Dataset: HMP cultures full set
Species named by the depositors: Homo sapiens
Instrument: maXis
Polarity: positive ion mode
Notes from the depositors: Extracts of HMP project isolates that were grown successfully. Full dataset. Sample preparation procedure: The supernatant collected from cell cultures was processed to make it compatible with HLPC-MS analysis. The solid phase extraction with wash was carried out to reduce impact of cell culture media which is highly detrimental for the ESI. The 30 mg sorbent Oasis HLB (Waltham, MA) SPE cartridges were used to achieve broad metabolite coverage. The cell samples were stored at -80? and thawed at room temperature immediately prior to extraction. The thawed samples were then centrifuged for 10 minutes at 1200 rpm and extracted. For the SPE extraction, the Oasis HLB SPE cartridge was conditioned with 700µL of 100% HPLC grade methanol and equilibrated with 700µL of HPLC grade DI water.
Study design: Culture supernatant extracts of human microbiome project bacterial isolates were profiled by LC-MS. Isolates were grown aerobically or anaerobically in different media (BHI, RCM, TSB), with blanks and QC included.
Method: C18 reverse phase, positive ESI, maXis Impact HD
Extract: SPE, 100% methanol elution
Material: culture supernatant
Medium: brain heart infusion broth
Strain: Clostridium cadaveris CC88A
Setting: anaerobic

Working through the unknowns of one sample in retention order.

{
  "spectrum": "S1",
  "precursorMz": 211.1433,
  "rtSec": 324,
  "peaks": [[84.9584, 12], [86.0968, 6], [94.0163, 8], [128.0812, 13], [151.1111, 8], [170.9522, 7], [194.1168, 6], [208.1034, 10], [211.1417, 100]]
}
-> Likely formula C11H18N2O2 ([M+H]+, ion C11H19N2O2+).

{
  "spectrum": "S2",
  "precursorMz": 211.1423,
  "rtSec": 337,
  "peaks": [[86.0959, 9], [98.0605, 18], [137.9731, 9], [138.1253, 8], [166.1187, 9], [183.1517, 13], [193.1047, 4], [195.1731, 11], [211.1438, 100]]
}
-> Composition C11H19N2O2+; not identified further. A better scan would help confirm this.

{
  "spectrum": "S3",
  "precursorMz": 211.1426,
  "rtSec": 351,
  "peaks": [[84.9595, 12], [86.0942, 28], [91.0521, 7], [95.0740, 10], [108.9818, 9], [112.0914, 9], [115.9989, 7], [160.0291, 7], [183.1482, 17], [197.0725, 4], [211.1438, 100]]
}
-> Composition C11H19N2O2+; not identified further. A better scan would help confirm this.

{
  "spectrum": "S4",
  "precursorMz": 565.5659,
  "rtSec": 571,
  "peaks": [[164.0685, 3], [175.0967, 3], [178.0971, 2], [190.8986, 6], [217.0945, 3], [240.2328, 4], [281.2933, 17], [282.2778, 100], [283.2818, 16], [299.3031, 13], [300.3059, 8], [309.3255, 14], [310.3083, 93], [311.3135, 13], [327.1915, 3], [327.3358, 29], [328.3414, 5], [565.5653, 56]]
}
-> Likely N-[2-(hexadecanoylamino)ethyl]octadecanamide, CCCCCCCCCCCCCCCCCC(=O)NCCNC(=O)CCCCCCCCCCCCCCC or a close isomer (C36H72N2O2, [M+H]+).
Assigned peaks: 240.2328: C15H30NO+ | 281.2933: C18H37N2+ | 282.2778: C18H36NO+ | 299.3031: C18H39N2O+ | 309.3255: C20H41N2+ | 310.3083: C20H40NO+ | 327.3358: C20H43N2O+ | 565.5653: precursor
Chance of each structure for C36H72N2O2 [M+H]+: 0.72 N-[2-(hexadecanoylamino)ethyl]octadecanamide, CCCCCCCCCCCCCCCCCC(=O)NCCNC(=O)CCCCCCCCCCCCCCC | 0.28 other

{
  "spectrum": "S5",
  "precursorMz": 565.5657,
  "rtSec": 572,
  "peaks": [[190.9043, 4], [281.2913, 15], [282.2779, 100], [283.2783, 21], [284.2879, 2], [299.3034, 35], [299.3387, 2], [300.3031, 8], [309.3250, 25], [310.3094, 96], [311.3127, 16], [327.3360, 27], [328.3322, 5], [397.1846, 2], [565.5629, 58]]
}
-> Likely N-[2-(hexadecanoylamino)ethyl]octadecanamide, CCCCCCCCCCCCCCCCCC(=O)NCCNC(=O)CCCCCCCCCCCCCCC or a close isomer (C36H72N2O2, [M+H]+). Likely class: Fatty Acyls.
Assigned peaks: 282.2779: C18H36NO+ | 299.3034: C18H39N2O+ | 309.3250: C20H41N2+ | 310.3094: C20H40NO+ | 327.3360: C20H43N2O+ | 565.5629: precursor
Chance of each structure for C36H72N2O2 [M+H]+: 0.73 N-[2-(hexadecanoylamino)ethyl]octadecanamide, CCCCCCCCCCCCCCCCCC(=O)NCCNC(=O)CCCCCCCCCCCCCCC | 0.27 other

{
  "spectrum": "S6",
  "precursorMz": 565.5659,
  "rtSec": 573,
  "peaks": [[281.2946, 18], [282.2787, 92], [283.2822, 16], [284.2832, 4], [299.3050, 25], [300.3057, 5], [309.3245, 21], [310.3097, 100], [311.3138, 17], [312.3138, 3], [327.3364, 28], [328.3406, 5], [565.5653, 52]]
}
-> Likely N-[2-(hexadecanoylamino)ethyl]octadecanamide, CCCCCCCCCCCCCCCCCC(=O)NCCNC(=O)CCCCCCCCCCCCCCC or a close isomer (C36H72N2O2, [M+H]+). Likely class: Fatty Acyls.
Assigned peaks: 281.2946: C18H37N2+ | 282.2787: C18H36NO+ | 299.3050: C18H39N2O+ | 309.3245: C20H41N2+ | 310.3097: C20H40NO+ | 327.3364: C20H43N2O+ | 565.5653: precursor
Chance of each structure for C36H72N2O2 [M+H]+: 0.73 N-[2-(hexadecanoylamino)ethyl]octadecanamide, CCCCCCCCCCCCCCCCCC(=O)NCCNC(=O)CCCCCCCCCCCCCCC | 0.27 other

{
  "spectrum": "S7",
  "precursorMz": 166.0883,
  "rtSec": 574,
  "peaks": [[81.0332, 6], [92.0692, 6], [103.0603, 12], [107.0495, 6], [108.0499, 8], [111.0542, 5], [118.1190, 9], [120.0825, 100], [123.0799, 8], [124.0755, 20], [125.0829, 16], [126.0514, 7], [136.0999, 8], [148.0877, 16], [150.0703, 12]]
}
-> Low-mass fragments fit 107.0495 C7H7O+, 92.0692 C3H10NO2+.

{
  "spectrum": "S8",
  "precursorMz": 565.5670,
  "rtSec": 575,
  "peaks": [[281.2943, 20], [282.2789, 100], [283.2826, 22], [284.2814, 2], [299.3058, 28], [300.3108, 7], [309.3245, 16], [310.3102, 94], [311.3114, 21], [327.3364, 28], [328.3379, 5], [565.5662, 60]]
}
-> Likely N-[2-(hexadecanoylamino)ethyl]octadecanamide, CCCCCCCCCCCCCCCCCC(=O)NCCNC(=O)CCCCCCCCCCCCCCC or a close isomer (C36H72N2O2, [M+H]+). Likely class: Fatty Acyls.
Assigned peaks: 281.2943: C18H37N2+ | 282.2789: C18H36NO+ | 299.3058: C18H39N2O+ | 309.3245: C20H41N2+ | 310.3102: C20H40NO+ | 327.3364: C20H43N2O+ | 565.5662: precursor
Chance of each structure for C36H72N2O2 [M+H]+: 0.73 N-[2-(hexadecanoylamino)ethyl]octadecanamide, CCCCCCCCCCCCCCCCCC(=O)NCCNC(=O)CCCCCCCCCCCCCCC | 0.27 other

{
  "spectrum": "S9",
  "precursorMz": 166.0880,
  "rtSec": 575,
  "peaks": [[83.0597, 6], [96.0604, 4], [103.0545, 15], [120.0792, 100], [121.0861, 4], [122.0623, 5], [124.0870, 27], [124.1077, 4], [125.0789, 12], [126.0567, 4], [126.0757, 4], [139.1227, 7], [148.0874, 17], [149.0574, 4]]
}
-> Low-mass fragments fit 103.0545 C8H7+.

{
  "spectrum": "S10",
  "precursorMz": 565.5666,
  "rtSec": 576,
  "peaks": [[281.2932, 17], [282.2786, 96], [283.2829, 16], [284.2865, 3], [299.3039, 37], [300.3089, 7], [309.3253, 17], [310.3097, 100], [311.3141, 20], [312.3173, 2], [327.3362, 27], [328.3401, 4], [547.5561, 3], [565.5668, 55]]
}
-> Likely N-[2-(hexadecanoylamino)ethyl]octadecanamide, CCCCCCCCCCCCCCCCCC(=O)NCCNC(=O)CCCCCCCCCCCCCCC or a close isomer (C36H72N2O2, [M+H]+).
Assigned peaks: 281.2932: C18H37N2+ | 282.2786: C18H36NO+ | 299.3039: C18H39N2O+ | 309.3253: C20H41N2+ | 310.3097: C20H40NO+ | 327.3362: C20H43N2O+ | 565.5668: precursor
Chance of each structure for C36H72N2O2 [M+H]+: 0.73 N-[2-(hexadecanoylamino)ethyl]octadecanamide, CCCCCCCCCCCCCCCCCC(=O)NCCNC(=O)CCCCCCCCCCCCCCC | 0.27 other

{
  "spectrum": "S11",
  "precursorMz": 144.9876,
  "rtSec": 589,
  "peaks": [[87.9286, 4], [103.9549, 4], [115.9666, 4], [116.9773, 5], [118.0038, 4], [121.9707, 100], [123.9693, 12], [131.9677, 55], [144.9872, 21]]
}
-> Reads as inorganic or metal-containing ion.

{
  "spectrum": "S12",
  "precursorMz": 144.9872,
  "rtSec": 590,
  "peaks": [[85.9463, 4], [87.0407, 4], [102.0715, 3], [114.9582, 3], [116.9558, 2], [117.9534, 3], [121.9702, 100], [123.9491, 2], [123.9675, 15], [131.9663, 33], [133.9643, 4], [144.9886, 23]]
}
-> Reads as inorganic or metal-containing ion.

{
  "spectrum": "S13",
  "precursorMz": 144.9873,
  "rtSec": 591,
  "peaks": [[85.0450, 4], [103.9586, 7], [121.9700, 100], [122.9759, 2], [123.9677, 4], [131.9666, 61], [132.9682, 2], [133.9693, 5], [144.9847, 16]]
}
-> Reads as inorganic or metal-containing ion.

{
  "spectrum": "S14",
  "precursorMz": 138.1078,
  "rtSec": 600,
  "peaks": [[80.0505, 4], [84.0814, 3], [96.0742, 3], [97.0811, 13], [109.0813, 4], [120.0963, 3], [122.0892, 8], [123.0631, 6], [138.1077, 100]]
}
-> Losses from the precursor: H2O to 120.0963.
